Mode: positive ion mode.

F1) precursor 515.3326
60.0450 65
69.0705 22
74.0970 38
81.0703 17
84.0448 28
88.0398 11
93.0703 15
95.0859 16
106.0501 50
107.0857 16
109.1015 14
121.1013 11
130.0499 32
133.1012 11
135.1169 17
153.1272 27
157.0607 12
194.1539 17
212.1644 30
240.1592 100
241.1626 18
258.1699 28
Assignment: By mass alone: 157.0607 C6H9N2O3+, 153.1272 C10H17O+, 130.0499 C5H8NO3+, 109.1015 C8H13+, 107.0857 C8H11+, 106.0501 C3H8NO3+, 95.0859 C7H11+, 93.0703 C7H9+, 88.0398 C3H6NO2+, 84.0448 C4H6NO+, 81.0703 C6H9+, 74.0970 C4H12N+. Commonly read as 84.0448 (glutamate or glutamine fragment), though other structures fit. Observed at 8.5 min.

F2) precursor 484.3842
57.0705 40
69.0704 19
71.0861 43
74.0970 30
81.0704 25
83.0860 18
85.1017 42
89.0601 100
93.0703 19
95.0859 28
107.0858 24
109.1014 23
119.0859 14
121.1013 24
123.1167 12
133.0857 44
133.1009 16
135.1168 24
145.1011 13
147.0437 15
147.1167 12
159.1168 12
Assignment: Composition C24H54NO8+; not identified further. This scan alone may not settle the call. Observed at 8.5 min.
Peak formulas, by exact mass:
- 147.0437 = C9H7O2+
- 119.0859 = C9H11+
- 109.1014 = C8H13+
- 107.0858 = C8H11+
- 95.0859 = C7H11+
- 93.0703 = C7H9+
- 89.0601 = C4H9O2+
- 85.1017 = C6H13+
- 83.0860 = C6H11+
- 81.0704 = C6H9+
- 71.0861 = C5H11+
- 69.0704 = C5H9+
- 57.0705 = C4H9+

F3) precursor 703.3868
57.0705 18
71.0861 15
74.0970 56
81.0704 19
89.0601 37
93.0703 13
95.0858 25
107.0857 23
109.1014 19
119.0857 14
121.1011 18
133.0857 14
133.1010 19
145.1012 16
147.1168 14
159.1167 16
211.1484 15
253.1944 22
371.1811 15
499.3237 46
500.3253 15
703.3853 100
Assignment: C33H60NaO14+; most likely C33H60O14 as [M+Na]+. No structure assigned. Another ion of the same compound would help confirm this. Observed at 8.5 min.
Peak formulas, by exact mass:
- 703.3853 = C33H60NaO14+ precursor
- 499.3237 = C25H48NaO8+
- 211.1484 = C16H19+
- 119.0857 = C9H11+
- 109.1014 = C8H13+
- 107.0857 = C8H11+
- 95.0858 = C7H11+
- 93.0703 = C7H9+
- 89.0601 = C4H9O2+
- 81.0704 = C6H9+
- 71.0861 = C5H11+
- 57.0705 = C4H9+

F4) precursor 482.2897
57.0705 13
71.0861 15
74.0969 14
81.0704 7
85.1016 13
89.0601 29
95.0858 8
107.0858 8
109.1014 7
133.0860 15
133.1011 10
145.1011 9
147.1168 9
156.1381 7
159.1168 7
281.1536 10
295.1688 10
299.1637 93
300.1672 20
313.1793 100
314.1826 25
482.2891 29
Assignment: By mass alone: 156.1381 C9H18NO+, 109.1014 C8H13+, 107.0858 C8H11+, 95.0858 C7H11+, 89.0601 C4H9O2+, 85.1016 C6H13+, 81.0704 C6H9+, 74.0969 C4H12N+, 71.0861 C5H11+. Commonly read as 89.0601 (polyethylene glycol unit), though other structures fit. Observed at 8.6 min.

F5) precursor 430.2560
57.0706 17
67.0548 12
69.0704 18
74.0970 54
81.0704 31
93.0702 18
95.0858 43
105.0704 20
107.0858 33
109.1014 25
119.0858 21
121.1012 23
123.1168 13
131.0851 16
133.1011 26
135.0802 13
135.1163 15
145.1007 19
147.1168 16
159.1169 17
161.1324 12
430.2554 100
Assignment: Best ion formula, uncertain: C23H37NNaO5+. Another ion of the same compound would help confirm this. Observed at 8.5 min.
Peak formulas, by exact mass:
- 430.2554 = C23H37NNaO5+ precursor
- 161.1324 = C12H17+
- 135.0802 = C9H11O+
- 119.0858 = C9H11+
- 109.1014 = C8H13+
- 107.0858 = C8H11+
- 105.0704 = C8H9+
- 95.0858 = C7H11+
- 93.0702 = C7H9+
- 81.0704 = C6H9+
- 74.0970 = C4H12N+
- 69.0704 = C5H9+
- 67.0548 = C5H7+
- 57.0706 = C4H9+

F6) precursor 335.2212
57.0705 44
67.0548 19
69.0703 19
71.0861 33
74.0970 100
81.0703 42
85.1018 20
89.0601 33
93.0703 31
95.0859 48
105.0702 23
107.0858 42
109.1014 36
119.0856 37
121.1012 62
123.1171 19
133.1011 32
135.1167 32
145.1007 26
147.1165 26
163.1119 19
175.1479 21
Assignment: C20H31O4+; most likely C20H30O4 as [M+H]+. No structure assigned. Observed at 8.5 min.
Peak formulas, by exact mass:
- 175.1479 = C13H19+
- 163.1119 = C11H15O+
- 119.0856 = C9H11+
- 109.1014 = C8H13+
- 107.0858 = C8H11+
- 105.0702 = C8H9+
- 95.0859 = C7H11+
- 93.0703 = C7H9+
- 85.1018 = C6H13+
- 81.0703 = C6H9+
- 71.0861 = C5H11+
- 69.0703 = C5H9+
- 67.0548 = C5H7+
- 57.0705 = C4H9+

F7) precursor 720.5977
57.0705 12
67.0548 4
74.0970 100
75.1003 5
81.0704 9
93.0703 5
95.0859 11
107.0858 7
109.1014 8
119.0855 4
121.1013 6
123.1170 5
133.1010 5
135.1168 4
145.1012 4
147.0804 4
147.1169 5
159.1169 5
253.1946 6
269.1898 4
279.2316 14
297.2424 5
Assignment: Tentative formulas, best first: C40H82NO9+ (score 0.87, explains 82%). If C40H82NO9+: main product ions: 297.2424 C18H33O3+, 279.2316 C18H31O2+, 269.1898 C19H25O+, 253.1946 C19H25+, 119.0855 C9H11+, 109.1014 C8H13+, 107.0858 C8H11+, 95.0859 C7H11+, 93.0703 C7H9+, 81.0704 C6H9+, 74.0970 C4H12N+, 67.0548 C5H7+, 57.0705 C4H9+. Observed at 8.5 min.

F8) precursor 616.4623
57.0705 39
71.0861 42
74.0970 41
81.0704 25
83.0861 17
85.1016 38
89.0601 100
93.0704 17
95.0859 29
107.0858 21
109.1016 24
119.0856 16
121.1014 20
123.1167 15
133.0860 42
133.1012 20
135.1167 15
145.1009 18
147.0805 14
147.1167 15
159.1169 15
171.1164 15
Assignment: Best ion formula, uncertain: C30H66NO11+. Observed at 8.5 min.
Peak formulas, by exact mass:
- 119.0856 = C9H11+
- 109.1016 = C8H13+
- 107.0858 = C8H11+
- 95.0859 = C7H11+
- 93.0704 = C7H9+
- 89.0601 = C4H9O2+
- 85.1016 = C6H13+
- 83.0861 = C6H11+
- 81.0704 = C6H9+
- 71.0861 = C5H11+
- 57.0705 = C4H9+

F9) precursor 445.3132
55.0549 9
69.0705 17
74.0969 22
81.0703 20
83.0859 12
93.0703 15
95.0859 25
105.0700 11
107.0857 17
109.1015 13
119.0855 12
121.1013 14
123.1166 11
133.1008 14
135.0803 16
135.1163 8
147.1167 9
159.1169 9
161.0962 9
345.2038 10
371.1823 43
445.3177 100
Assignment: By mass alone: 135.0803 C9H11O+, 119.0855 C9H11+, 109.1015 C8H13+, 107.0857 C8H11+, 105.0700 C8H9+, 95.0859 C7H11+, 93.0703 C7H9+, 83.0859 C6H11+, 81.0703 C6H9+, 74.0969 C4H12N+. Observed at 8.6 min.

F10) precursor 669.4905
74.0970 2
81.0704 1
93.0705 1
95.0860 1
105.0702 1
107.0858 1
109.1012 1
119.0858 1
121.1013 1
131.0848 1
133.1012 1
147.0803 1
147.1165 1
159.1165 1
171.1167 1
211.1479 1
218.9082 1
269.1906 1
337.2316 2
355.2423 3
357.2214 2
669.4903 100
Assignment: Best ion formula, uncertain: C36H70NaO9+. This scan alone may not settle the call. Observed at 8.5 min.
Peak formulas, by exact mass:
- 669.4903 = C36H70NaO9+ precursor
- 269.1906 = C19H25O+
- 211.1479 = C16H19+
- 119.0858 = C9H11+
- 109.1012 = C8H13+
- 107.0858 = C8H11+
- 105.0702 = C8H9+
- 95.0860 = C7H11+
- 93.0705 = C7H9+
- 81.0704 = C6H9+

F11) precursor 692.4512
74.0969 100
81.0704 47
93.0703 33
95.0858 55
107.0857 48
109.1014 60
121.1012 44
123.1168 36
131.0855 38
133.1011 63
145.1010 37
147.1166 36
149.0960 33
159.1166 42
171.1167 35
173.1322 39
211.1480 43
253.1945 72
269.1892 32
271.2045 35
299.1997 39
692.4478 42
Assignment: By mass alone: 109.1014 C8H13+, 107.0857 C8H11+, 95.0858 C7H11+, 93.0703 C7H9+, 81.0704 C6H9+, 74.0969 C4H12N+. Observed at 8.5 min.

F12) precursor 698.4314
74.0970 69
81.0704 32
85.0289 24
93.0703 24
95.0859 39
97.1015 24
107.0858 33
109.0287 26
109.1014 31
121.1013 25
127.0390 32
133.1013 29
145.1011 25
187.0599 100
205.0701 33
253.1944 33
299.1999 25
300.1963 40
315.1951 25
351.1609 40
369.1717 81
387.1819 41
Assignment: Best ion formula, uncertain: C33H64NO14+. Observed at 8.5 min.
Peak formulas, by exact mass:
- 315.1951 = C20H27O3+
- 300.1963 = C19H26NO2+
- 205.0701 = C8H13O6+
- 187.0599 = C8H11O5+
- 127.0390 = C6H7O3+
- 109.1014 = C8H13+
- 109.0287 = C6H5O2+
- 107.0858 = C8H11+
- 97.1015 = C7H13+
- 95.0859 = C7H11+
- 93.0703 = C7H9+
- 85.0289 = C4H5O2+
- 81.0704 = C6H9+

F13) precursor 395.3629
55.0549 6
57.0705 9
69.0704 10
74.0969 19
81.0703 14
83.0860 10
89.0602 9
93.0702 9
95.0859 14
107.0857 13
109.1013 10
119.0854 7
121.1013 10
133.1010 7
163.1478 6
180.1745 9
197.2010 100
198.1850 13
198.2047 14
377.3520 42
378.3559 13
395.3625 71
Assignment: Best ion formula, uncertain: C24H47N2O2+. Observed at 8.5 min.
Peak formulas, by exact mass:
- 395.3625 = C24H47N2O2+ precursor
- 198.1850 = C12H24NO+
- 197.2010 = C12H25N2+
- 180.1745 = C12H22N+
- 163.1478 = C12H19+
- 119.0854 = C9H11+
- 109.1013 = C8H13+
- 107.0857 = C8H11+
- 95.0859 = C7H11+
- 93.0702 = C7H9+
- 83.0860 = C6H11+
- 81.0703 = C6H9+
- 74.0969 = C4H12N+
- 69.0704 = C5H9+
- 57.0705 = C4H9+
- 55.0549 = C4H7+

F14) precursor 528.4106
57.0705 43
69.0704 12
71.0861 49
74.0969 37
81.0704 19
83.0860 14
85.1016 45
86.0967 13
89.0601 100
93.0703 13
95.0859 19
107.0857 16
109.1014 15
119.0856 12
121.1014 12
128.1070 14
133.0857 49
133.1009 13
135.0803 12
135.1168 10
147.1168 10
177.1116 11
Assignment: Best ion formula, uncertain: C26H58NO9+. Observed at 8.5 min.
Peak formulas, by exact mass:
- 177.1116 = C8H17O4+
- 135.0803 = C9H11O+
- 119.0856 = C9H11+
- 109.1014 = C8H13+
- 107.0857 = C8H11+
- 95.0859 = C7H11+
- 93.0703 = C7H9+
- 89.0601 = C4H9O2+
- 85.1016 = C6H13+
- 83.0860 = C6H11+
- 81.0704 = C6H9+
- 71.0861 = C5H11+
- 69.0704 = C5H9+
- 57.0705 = C4H9+

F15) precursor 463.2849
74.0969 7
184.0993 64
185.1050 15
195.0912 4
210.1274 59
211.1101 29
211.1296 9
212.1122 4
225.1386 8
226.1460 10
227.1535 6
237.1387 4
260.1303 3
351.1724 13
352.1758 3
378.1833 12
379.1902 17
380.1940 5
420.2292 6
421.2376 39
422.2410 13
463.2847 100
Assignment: Best ion formula, uncertain: C31H35N4+. Observed at 8.5 min.
Peak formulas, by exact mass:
- 463.2847 = C31H35N4+ precursor
- 378.1833 = C25H22N4+•
- 351.1724 = C24H21N3+•
- 237.1387 = C16H17N2+
- 226.1460 = C15H18N2+•
- 225.1386 = C15H17N2+
- 211.1101 = C13H13N3+•
- 210.1274 = C15H16N+
- 195.0912 = C13H11N2+
- 184.0993 = C12H12N2+•
- 74.0969 = C4H12N+

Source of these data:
Source given for the study: environmental samples
Acquired on: Q Exactive HF
Preparation in this study: Soil extracts analysed by LC-MS/MS on a Q Exactive HF in positive mode.
Sample: material: forest soil; method: positive mode LC-MS/MS, Q Exactive HF; setting: forest
Dataset: Tuebingen Forest Soil Meta-Metabolome
